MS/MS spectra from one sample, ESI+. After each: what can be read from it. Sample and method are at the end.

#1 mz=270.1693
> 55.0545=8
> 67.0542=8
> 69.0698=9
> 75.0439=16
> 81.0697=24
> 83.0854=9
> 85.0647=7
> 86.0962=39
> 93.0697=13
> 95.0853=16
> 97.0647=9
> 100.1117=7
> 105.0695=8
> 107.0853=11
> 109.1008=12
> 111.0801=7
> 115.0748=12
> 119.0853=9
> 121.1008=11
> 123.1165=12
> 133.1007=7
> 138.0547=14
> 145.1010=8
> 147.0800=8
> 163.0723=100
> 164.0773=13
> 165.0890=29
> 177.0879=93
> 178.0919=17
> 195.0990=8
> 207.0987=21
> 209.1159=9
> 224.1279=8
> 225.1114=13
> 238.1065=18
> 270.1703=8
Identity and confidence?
Composition C14H24NO4+; not identified further. Some main peaks are unassigned, so the spectrum may be mixed. Observed at 4.1 min.

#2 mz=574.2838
> 55.0180=1
> 57.0699=2
> 67.0540=2
> 81.0697=17 "C6H9+"
> 84.0806=16 "C5H10N+"
> 87.0436=1
> 95.0854=3
> 99.0438=17 "C5H7O2+"
> 102.0911=13 "C5H12NO+"
> 115.0386=14 "C5H7O3+"
> 116.0704=2
> 123.1165=45 "C9H15+"
> 124.1198=2
> 145.0492=4 "C6H9O4+"
> 159.0648=100 "C7H11O4+"
> 160.0680=3
> 163.0724=2
> 176.0912=4 "C7H14NO4+"
> 177.0878=2
> 207.0991=2
> 216.1225=92 "C10H18NO4+"
> 217.1262=5
> 242.1378=5 "C12H20NO4+"
> 246.1344=1
> 298.2014=1
> 320.1333=3
> 360.1641=57 "C16H26NO8+"
> 361.1679=5
> 386.1806=3
> 574.2855=27 "precursor"
What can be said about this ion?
Best ion formula, uncertain: C27H44NO12+. Observed at 4.0 min.

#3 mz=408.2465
> 86.0962=3
> 100.1118=48 "C6H14N+"
> 101.1151=2
> 109.0281=2
> 120.0805=16 "C8H10N+"
> 123.0802=2
> 126.0522=7 "C4H9NNaO2+"
> 128.1066=5 "C7H14NO+"
> 151.0385=3
> 161.0595=2
> 163.0722=32 "C8H12NaO2+"
> 164.0748=2
> 168.0991=2
> 177.0878=73 "C9H14NaO2+"
> 178.0922=8
> 179.0695=2
> 196.0940=79 "C8H15NNaO3+"
> 197.0973=4
> 207.0975=68 "C7H15N2O5+"
> 208.1011=11
> 224.1639=5 "C13H22NO2+"
> 239.1244=9 "C11H20NaO4+"
> 253.1167=2
> 253.1400=7 "C12H22NaO4+"
> 261.1931=8 "C14H26N2NaO+"
> 269.1351=15 "C12H22NaO5+"
> 270.1380=3
> 283.1507=19 "C13H24NaO5+"
> 283.1995=9
> 284.1531=5
> 301.1609=5
> 305.1826=100 "C15H26N2NaO3+"
> 306.1857=11
> 323.1930=33 "C15H28N2NaO4+ (C4H7NO lost)"
> 324.1966=3
> 408.2455=28 "precursor"
What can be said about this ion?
C19H35N3NaO5+; most likely C19H35N3O5 as [M+Na]+. No structure assigned. Class: Carboxylic acids and derivatives. A better scan would help confirm this. Observed at 4.0 min.

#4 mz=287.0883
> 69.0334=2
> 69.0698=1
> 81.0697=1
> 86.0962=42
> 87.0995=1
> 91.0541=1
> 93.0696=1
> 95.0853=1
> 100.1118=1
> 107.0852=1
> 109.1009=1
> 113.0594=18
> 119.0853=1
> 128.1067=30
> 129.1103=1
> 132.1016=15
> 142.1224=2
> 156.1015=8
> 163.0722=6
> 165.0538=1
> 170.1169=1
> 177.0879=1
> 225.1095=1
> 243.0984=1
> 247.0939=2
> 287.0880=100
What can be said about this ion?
By mass alone: 156.1015 C8H14NO2+, 142.1224 C8H16NO+, 132.1016 C6H14NO2+, 128.1067 C7H14NO+, 113.0594 C6H9O2+, 86.0962 C5H12N+. Often a marker: 86.0962 (leucine or isoleucine immonium); isomers are possible. Observed at 4.1 min.

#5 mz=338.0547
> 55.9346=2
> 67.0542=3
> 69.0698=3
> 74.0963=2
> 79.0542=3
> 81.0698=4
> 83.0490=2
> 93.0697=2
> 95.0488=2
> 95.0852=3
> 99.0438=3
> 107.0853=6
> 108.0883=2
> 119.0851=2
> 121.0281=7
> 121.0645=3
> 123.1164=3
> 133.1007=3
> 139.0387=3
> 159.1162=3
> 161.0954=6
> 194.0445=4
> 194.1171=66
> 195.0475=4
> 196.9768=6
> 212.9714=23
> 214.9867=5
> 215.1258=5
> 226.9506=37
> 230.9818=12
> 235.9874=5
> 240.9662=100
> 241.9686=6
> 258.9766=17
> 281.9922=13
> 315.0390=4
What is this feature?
Likely inorganic or metal-containing ion. A better scan would help confirm this. Observed at 4.0 min.

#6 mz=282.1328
> 55.0544=6 "C4H7+"
> 57.0700=5 "C4H9+"
> 67.0542=13 "C5H7+"
> 69.0698=40 "C5H9+"
> 79.0541=25 "C6H7+"
> 81.0697=10 "C6H9+"
> 83.0489=5 "C5H7O+"
> 83.0853=11 "C6H11+"
> 85.0282=17 "C4H5O2+"
> 93.0697=9 "C7H9+"
> 95.0854=9 "C7H11+"
> 97.0282=15 "C5H5O2+"
> 97.0646=47 "C6H9O+"
> 97.1010=9 "C7H13+"
> 99.0438=7 "C5H7O2+"
> 100.1119=15 "C6H14N+"
> 107.0853=12 "C8H11+"
> 109.1010=6 "C8H13+"
> 111.1166=4 "C8H15+"
> 115.0751=8 "C6H11O2+"
> 117.0696=11 "C9H9+"
> 119.0489=15 "C8H7O+"
> 119.0853=5 "C9H11+"
> 121.1009=6 "C9H13+"
> 123.0438=7 "C7H7O2+"
> 133.1009=5 "C10H13+"
> 135.0801=17 "C9H11O+"
> 145.0645=26 "C10H9O+"
> 163.0750=18 "C10H11O2+"
> 177.0879=100
> 181.0854=16 "C10H13O3+"
> 199.0960=6 "C10H15O4+ (C4H5NO lost)"
> 207.0984=16
> 226.9507=7
> 240.9661=5
> 242.0759=5
What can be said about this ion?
Composition C14H20NO5+; not identified further. Observed at 3.9 min.

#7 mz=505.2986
> 100.1118=10 "C6H14N+"
> 112.0754=2
> 140.0702=7 "C7H10NO2+"
> 162.0521=3
> 166.0835=1
> 179.0788=8 "C7H12N2NaO2+"
> 180.0626=18 "C7H11NNaO3+"
> 224.1640=2
> 225.1585=1
> 247.1410=4
> 259.1408=2
> 293.1462=100 "C13H22N2NaO4+"
> 294.1495=7
> 304.1621=23 "C14H23N3NaO3+"
> 305.1650=2
> 358.2452=18 "C19H33N3NaO2+"
> 359.2480=2
> 402.2348=79 "C20H33N3NaO4+"
> 403.2380=9
> 420.2455=23 "C20H35N3NaO5+ (C4H7NO lost)"
> 421.2486=2
> 505.2983=23 "precursor"
Identity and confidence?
C24H42N4NaO6+; most likely C24H42N4O6 as [M+Na]+. No structure assigned. Observed at 4.0 min.
Chance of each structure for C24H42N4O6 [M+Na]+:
- CCC(C)C(NC(=O)C1CCCN1C(C)=O)C(=O)N(C)C(C(=O)N(C)C(C)C(=O)O)C(C)CC (in silico): 0.13
- not listed: 0.87

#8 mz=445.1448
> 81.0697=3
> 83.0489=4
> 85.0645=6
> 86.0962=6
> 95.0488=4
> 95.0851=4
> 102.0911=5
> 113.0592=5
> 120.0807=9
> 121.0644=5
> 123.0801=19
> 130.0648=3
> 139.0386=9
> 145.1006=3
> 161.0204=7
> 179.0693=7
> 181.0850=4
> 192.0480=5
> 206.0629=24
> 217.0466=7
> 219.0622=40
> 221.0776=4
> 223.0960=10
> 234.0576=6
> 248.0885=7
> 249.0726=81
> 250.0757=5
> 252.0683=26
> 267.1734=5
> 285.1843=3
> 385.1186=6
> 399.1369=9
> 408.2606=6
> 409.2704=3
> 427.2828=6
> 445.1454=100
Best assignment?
By mass alone: 139.0386 C7H7O3+, 123.0801 C8H11O+, 121.0644 C8H9O+, 120.0807 C8H10N+, 113.0592 C6H9O2+, 102.0911 C5H12NO+, 95.0488 C6H7O+, 86.0962 C5H12N+, 85.0645 C5H9O+, 83.0489 C5H7O+. Observed at 4.1 min.

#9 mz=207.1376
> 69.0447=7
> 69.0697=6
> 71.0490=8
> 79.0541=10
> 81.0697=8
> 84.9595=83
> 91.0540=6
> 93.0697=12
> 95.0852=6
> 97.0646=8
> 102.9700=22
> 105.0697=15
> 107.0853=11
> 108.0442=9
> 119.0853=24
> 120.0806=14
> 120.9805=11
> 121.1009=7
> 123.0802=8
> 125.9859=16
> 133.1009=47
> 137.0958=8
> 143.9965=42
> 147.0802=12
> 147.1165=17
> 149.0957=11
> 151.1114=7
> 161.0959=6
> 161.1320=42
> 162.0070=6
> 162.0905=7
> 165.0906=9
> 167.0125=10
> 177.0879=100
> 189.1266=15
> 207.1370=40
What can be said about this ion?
Losses from the precursor: H2O to 189.1266, CH2O2 to 161.1320, C2H4O2 to 147.1165. By mass alone: 165.0906 C10H13O2+, 161.1320 C12H17+, 151.1114 C10H15O+, 149.0957 C10H13O+, 147.1165 C11H15+, 137.0958 C9H13O+, 133.1009 C10H13+, 123.0802 C8H11O+, 121.1009 C9H13+, 119.0853 C9H11+, 107.0853 C8H11+, 105.0697 C8H9+, 97.0646 C6H9O+, 95.0852 C7H11+, 93.0697 C7H9+, 91.0540 C7H7+, 81.0697 C6H9+, 79.0541 C6H7+, 71.0490 C4H7O+, 69.0697 C5H9+. Observed at 4.1 min.

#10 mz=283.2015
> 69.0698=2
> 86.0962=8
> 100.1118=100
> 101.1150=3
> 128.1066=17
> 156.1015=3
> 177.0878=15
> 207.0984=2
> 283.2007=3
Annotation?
By mass alone: 128.1066 C7H14NO+, 100.1118 C6H14N+, 86.0962 C5H12N+. Formula candidates: C15H27N2O3+ (74% of fragment height). Observed at 4.0 min.

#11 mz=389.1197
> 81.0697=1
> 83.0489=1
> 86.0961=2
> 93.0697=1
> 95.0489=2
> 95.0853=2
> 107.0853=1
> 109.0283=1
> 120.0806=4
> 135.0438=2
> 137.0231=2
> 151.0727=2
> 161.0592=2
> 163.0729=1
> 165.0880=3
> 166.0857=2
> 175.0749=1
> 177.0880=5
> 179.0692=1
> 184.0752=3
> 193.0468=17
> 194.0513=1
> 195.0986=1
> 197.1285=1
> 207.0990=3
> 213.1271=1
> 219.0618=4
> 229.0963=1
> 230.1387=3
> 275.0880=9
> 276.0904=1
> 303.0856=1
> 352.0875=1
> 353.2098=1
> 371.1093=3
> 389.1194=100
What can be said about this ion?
Losses from the precursor: H2O to 371.1093. By mass alone: 120.0806 C8H10N+, 109.0283 C6H5O2+, 107.0853 C8H11+, 95.0853 C7H11+, 95.0489 C6H7O+, 93.0697 C7H9+, 86.0961 C5H12N+, 83.0489 C5H7O+, 81.0697 C6H9+. Often a marker: 120.0806 (phenylalanine immonium); isomers are possible. Observed at 4.1 min.

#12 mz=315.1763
> 55.0295=1
> 72.0807=2
> 81.0697=1
> 86.0961=1
> 102.0910=2
> 123.0802=2
> 163.0722=100 "C6H7N6+"
> 164.0767=3
> 169.0966=2
> 177.0879=74
> 178.0919=3
> 207.0984=30
> 208.1015=2
> 209.1140=8 "C8H13N6O+"
> 239.1245=17 "C9H15N6O2+ (C3H8O2 lost)"
> 240.1264=1
> 253.1402=4
> 283.1506=4
> 297.0850=1
What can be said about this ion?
Best ion formula, uncertain: C12H23N6O4+. Another ion of the same compound would help confirm this. Observed at 3.9 min.

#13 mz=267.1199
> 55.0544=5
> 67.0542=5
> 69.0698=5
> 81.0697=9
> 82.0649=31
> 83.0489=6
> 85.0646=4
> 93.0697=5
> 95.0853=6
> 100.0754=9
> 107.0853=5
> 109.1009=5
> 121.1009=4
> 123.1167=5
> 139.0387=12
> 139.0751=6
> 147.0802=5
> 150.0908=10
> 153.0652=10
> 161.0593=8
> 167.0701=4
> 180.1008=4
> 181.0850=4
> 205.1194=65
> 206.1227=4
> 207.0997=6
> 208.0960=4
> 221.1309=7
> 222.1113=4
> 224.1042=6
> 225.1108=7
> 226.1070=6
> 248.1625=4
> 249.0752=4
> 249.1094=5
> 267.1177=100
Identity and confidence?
By mass alone: 150.0908 C9H12NO+, 139.0751 C8H11O2+, 123.1167 C9H15+, 121.1009 C9H13+, 109.1009 C8H13+, 107.0853 C8H11+, 100.0754 C5H10NO+, 95.0853 C7H11+, 93.0697 C7H9+, 85.0646 C5H9O+, 83.0489 C5H7O+, 82.0649 C5H8N+, 81.0697 C6H9+, 69.0698 C5H9+, 67.0542 C5H7+, 55.0544 C4H7+. Observed at 3.9 min.

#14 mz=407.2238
> 100.1118=2
> 163.0722=43 "C6H7N6+"
> 164.0766=2
> 177.0879=92 "C7H9N6+"
> 178.0919=4
> 193.0827=1
> 196.0940=10
> 207.0984=100 "C8H11N6O+"
> 208.1016=5
> 239.1245=13
> 240.1266=1
> 253.1400=12
> 269.1350=28
> 270.1374=2
> 283.1507=32
> 284.1533=3
> 287.1455=2
> 301.1611=4 "C11H21N6O4+"
> 303.0861=1
> 305.1826=6
> 313.1611=1
> 315.1771=2
> 323.1932=6
> 345.1866=3
> 363.1971=2
Annotation?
C15H31N6O7+; most likely C15H30N6O7 as [M+H]+. No structure assigned. Observed at 4.0 min.
Chance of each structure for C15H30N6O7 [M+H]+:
- COCOCN(COC)c1nc(N(CO)COC)nc(N(COC)COC)n1: 0.49
- not listed: 0.51

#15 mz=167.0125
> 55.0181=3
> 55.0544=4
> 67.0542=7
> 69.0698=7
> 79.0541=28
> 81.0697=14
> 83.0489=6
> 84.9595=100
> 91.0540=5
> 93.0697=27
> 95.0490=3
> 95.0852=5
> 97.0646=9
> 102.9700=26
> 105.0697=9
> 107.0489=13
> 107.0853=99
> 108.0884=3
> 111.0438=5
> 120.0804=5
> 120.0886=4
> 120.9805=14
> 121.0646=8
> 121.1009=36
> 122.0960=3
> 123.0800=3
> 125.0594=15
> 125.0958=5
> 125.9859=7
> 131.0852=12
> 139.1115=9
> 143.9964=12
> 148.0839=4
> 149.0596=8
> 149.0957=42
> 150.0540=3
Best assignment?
Likely calcium adduct ion: CaC5H7N2O2+. A better scan would help confirm this. Observed at 4.0 min.

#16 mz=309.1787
> 67.0542=2
> 72.0806=4
> 81.0697=7 "C6H9+"
> 83.0488=3
> 86.0961=2
> 93.0697=4
> 95.0853=5 "C7H11+"
> 99.0802=3
> 101.0595=3
> 107.0853=4
> 109.1009=2
> 119.0853=4 "C9H11+"
> 121.1009=3
> 123.0801=6 "C8H11O+"
> 125.0957=3
> 131.0853=3
> 133.1009=3
> 139.0387=11 "C7H7O3+"
> 145.1007=3
> 147.0799=3
> 147.1163=3
> 149.0959=2
> 154.0835=4 "C6H13NNaO2+"
> 177.0893=3
> 196.0942=27 "C8H15NNaO3+"
> 203.1061=100 "C13H15O2+"
> 212.9711=11
> 226.9505=10
> 230.9818=15
> 247.0956=6
> 253.9973=4
> 265.1064=3
> 273.1842=9
> 286.0858=3
> 291.1948=10
> 309.1770=60 "precursor"
Identity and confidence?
C14H26N2NaO4+; most likely C14H26N2O4 as [M+Na]+. No structure assigned. A better scan would help confirm this. Observed at 4.1 min.

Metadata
Source: Alternaria
Acquired on: Q Exactive
Study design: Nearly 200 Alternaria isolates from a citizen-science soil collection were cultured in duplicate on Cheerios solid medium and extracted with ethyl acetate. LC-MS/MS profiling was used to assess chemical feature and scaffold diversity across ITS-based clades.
Time: 3 weeks
Method: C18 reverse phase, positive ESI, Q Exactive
Extract: ethyl acetate
Material: fungal culture extract
Title: Chemical and Genetic Fungal Diversity
Keywords: LCMS, ALTERNARIA
